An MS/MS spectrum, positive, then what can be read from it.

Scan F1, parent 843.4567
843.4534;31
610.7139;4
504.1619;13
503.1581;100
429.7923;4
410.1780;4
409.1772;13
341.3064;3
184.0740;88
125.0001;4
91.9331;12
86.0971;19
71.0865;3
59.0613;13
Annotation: Small ions: 86.0971 C5H12N+, 59.0613 C2H7N2+. No formula scored well. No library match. Observed at 569 s.

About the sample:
Organism: Homo sapiens
Instrument: Q-Exactive
Preparation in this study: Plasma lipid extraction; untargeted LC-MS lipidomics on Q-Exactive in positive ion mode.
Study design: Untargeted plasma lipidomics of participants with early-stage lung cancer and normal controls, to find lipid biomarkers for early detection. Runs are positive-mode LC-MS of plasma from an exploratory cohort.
Method: positive mode LC-MS, Q-Exactive
Clinical group: normal control
Material: plasma
Data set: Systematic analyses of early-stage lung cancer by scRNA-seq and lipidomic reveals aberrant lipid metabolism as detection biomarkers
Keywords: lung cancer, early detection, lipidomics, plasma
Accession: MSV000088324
